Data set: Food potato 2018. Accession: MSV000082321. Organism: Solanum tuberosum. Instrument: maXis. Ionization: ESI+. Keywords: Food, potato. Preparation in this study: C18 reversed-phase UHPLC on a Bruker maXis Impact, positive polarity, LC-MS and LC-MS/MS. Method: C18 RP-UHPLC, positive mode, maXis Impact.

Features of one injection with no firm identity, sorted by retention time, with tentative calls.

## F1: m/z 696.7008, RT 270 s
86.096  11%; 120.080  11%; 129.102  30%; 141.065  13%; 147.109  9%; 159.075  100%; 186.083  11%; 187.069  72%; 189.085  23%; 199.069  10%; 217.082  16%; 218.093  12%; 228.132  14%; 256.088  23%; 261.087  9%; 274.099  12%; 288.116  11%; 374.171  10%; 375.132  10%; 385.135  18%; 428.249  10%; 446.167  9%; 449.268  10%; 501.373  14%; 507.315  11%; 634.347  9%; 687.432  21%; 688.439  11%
By mass alone: 86.096 C5H12N+.

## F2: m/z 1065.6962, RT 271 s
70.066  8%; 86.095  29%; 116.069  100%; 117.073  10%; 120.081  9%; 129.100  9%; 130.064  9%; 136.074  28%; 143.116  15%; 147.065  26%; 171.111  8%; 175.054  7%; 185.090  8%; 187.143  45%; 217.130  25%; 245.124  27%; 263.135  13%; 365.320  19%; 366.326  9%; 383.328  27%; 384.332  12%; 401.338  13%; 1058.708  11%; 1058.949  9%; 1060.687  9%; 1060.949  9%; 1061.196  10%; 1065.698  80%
By mass alone: 116.069 C5H10NO2+, 86.095 C5H12N+, 70.066 C4H8N+.

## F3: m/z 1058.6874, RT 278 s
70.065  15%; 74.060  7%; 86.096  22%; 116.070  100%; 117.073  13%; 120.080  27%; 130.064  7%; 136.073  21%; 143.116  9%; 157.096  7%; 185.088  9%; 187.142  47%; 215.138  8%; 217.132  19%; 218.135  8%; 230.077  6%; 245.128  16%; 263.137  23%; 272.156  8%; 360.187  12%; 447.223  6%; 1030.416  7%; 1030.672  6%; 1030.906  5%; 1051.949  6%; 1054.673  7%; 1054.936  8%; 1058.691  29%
By mass alone: 116.070 C5H10NO2+, 86.096 C5H12N+, 74.060 C3H8NO+, 70.065 C4H8N+.

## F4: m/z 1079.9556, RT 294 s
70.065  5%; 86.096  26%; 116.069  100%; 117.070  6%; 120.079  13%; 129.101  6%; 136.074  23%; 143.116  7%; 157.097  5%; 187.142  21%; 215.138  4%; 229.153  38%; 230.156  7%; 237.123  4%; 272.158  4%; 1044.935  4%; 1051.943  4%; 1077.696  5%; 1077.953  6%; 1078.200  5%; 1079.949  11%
By mass alone: 116.069 C5H10NO2+, 86.096 C5H12N+, 70.065 C4H8N+.

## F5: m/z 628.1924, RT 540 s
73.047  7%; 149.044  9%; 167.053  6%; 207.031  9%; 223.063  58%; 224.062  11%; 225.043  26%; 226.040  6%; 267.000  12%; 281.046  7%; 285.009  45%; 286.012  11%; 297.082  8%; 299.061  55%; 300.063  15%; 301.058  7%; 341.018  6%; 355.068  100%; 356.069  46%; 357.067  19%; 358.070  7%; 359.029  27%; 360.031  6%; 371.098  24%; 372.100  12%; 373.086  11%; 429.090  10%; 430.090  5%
Reads as siloxane background ion.
